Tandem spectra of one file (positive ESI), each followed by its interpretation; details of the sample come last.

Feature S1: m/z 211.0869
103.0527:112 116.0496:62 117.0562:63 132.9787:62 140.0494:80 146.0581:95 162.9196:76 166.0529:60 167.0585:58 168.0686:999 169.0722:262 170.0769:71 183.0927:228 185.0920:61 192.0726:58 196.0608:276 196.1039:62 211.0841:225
Likely formula C13H10N2O ([M+H]+, ion C13H11N2O+). This scan alone may not settle the call. Confidence 0.82. Retention 51 s.
Structure candidates, most likely first: Pyocyanin, C[n+]1c2ccccc2nc2c([O-])cccc21 as [M+H]+: 21% | 1-Methoxyphenazine, COc1cccc2nc3ccccc3nc12 as [M+H]+: 12% | C[n+]1c2ccccc2nc2cc(O)ccc21 as [M]+: 11% | not listed: 56%
Peak formulas, by exact mass: m/z 116.0496 C8H6N+ | m/z 140.0494 C10H6N+ | m/z 183.0927 C12H11N2+

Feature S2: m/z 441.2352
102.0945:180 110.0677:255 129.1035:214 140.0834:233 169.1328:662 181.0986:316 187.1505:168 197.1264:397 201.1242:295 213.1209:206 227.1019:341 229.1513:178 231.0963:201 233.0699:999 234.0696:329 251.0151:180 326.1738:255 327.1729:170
Ion formula probably C20H33N4O7+. This spectrum alone may not be enough to confirm it. Confidence 0.63. Retention 165 s.
Peak formulas, by exact mass: m/z 129.1035 C6H13N2O+ | m/z 169.1328 C9H17N2O+ | m/z 181.0986 C9H13N2O2+ | m/z 201.1242 C9H17N2O3+ | m/z 213.1209 C5H17N4O5+ | m/z 227.1019 C10H15N2O4+ | m/z 231.0963 C9H15N2O5+ | m/z 233.0699 C15H9N2O+ | m/z 327.1729 C19H23N2O3+

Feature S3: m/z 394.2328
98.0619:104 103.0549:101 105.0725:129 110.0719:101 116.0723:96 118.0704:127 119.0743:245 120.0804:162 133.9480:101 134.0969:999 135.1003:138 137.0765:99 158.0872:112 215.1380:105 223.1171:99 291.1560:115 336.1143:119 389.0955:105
Fragments with one fitting formula: 134.0969 C9H12N+, 103.0549 C8H7+. Retention 224 s.

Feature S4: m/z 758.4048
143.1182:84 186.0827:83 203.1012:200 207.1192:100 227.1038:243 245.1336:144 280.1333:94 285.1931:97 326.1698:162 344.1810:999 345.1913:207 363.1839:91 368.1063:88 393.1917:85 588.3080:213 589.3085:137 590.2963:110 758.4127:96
Likely formula C37H55N7O10 ([M+H]+, ion C37H56N7O10+). This scan alone may not settle the call. Confidence 0.74. Retention 234 s.
Structure candidates for C37H55N7O10 [M+H]+, most likely first: CC(NC(=O)C(N)C(C)C)C(=O)N1CCCC1C(=O)NC(Cc1ccccc1)C(=O)N1CCCC1C(=O)NC(CCC(=O)O)C(=O)NC(C(=O)O)C(C)C (in silico): 16% | not listed: 84%
Peak formulas, by exact mass: m/z 143.1182 C7H15N2O+ | m/z 245.1336 C19H17+ | m/z 280.1333 C18H18NO2+ | m/z 285.1931 C13H25N4O3+ | m/z 589.3085 C31H45N2O9+ | m/z 758.4127 C37H56N7O10+ (precursor)

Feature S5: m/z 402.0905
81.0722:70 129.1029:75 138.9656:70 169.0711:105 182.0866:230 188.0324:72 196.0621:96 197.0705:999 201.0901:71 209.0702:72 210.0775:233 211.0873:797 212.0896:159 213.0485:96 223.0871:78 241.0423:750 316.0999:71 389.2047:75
Unassigned. Retention 241 s.

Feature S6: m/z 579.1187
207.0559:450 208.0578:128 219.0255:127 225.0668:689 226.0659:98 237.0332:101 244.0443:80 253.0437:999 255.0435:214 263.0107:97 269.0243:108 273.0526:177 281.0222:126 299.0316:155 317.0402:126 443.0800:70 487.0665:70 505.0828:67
Ion formula probably C27H23N4O9S+. Confidence 0.75. Retention 287 s.
Peak formulas, by exact mass: m/z 505.0828 C24H17N4O7S+

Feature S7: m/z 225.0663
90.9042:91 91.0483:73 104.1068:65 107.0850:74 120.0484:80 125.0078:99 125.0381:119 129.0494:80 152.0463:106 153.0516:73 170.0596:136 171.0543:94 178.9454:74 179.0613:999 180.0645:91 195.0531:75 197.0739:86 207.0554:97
[M+H]+ of C13H8N2O2; best candidate, uncertain: phenazine-1-carboxylic acid, O=C(O)c1cccc2nc3ccccc3nc12. Confidence 0.58. Retention 345 s.
Structure candidates for C13H8N2O2 [M+H]+, most likely first: phenazine-1-carboxylic acid, O=C(O)c1cccc2nc3ccccc3nc12: 58% | not listed: 42%
Peak formulas, by exact mass: m/z 170.0596 C11H8NO+ | m/z 171.0543 C10H7N2O+ | m/z 179.0613 C12H7N2+ | m/z 207.0554 C13H7N2O+

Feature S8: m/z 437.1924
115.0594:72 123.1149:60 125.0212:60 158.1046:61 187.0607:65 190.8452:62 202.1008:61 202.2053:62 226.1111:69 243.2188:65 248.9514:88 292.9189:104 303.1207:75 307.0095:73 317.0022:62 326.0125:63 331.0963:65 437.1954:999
Ion formula probably C24H30NaO6+. This scan alone may not settle the call. Retention 364 s.

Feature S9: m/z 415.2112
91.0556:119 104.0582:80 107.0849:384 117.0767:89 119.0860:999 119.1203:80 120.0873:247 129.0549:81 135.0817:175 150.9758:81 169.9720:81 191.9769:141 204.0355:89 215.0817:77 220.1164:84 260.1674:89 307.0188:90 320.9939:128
Likely formula C24H30O6 ([M+H]+, ion C24H31O6+). This scan alone may not settle the call. Confidence 0.74. Retention 364 s.
Peak formulas, by exact mass: m/z 91.0556 C7H7+ | m/z 107.0849 C8H11+ | m/z 119.0860 C9H11+ | m/z 129.0549 C6H9O3+ | m/z 135.0817 C9H11O+

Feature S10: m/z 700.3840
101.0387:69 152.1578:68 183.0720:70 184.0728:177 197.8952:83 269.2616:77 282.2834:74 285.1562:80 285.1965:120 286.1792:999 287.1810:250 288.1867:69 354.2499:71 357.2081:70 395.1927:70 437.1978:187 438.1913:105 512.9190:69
Fragments with one fitting formula: 101.0387 C8H5+. Retention 368 s.

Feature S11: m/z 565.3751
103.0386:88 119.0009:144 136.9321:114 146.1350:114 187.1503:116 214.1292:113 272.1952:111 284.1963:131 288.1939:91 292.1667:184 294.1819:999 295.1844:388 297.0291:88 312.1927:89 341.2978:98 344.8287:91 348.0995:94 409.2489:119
Ion formula probably C36H50N2NaO2+. This ion alone may not settle the call. Confidence 0.79. Retention 376 s.
Peak formulas, by exact mass: m/z 284.1963 C17H27NNaO+ | m/z 292.1667 C18H23NNaO+ | m/z 294.1819 C18H25NNaO+ | m/z 312.1927 C18H27NNaO2+ | m/z 341.2978 C23H37N2+ | m/z 409.2489 C28H34NaO+

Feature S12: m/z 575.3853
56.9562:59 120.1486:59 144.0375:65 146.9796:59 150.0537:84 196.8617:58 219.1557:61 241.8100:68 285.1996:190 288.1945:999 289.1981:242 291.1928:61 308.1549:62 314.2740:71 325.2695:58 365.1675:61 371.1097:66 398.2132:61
Ion formula probably C36H51N2O4+. This ion alone may not settle the call. Confidence 0.62. Retention 378 s.
Peak formulas, by exact mass: m/z 150.0537 C8H8NO2+ | m/z 288.1945 C18H26NO2+

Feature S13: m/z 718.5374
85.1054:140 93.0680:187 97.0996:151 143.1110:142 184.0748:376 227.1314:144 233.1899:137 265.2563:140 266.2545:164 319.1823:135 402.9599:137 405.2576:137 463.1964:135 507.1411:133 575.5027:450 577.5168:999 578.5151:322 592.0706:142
Ion formula C39H77NO8P+; adduct and structure open. Retention 382 s.

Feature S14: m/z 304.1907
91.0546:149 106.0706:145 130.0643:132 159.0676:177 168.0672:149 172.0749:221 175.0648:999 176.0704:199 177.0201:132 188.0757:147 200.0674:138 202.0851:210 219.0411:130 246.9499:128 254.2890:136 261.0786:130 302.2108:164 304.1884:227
Ion formula C18H26NO3+; adduct and structure open. Some main peaks are unassigned, so the spectrum may be mixed. Retention 408 s.

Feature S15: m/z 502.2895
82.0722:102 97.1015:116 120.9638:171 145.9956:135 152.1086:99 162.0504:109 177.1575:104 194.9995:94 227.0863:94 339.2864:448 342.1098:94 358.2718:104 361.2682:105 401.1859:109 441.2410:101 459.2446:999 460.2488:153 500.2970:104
Likely the lipid LPE 18:1 (C23H46NO7P, [M+Na]+). Confidence 0.75. Retention 410 s.
Peak formulas, by exact mass: m/z 97.1015 C7H13+ | m/z 339.2864 C19H40NaO3+ | m/z 441.2410 C21H39NaO6P+ | m/z 459.2446 C21H41NaO7P+

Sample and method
Study organism: Homo sapiens
Acquired on: maXis
Preparation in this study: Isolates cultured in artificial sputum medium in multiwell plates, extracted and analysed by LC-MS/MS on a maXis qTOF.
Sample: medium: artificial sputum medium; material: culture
Project: CF Strains ASM Media
Accession: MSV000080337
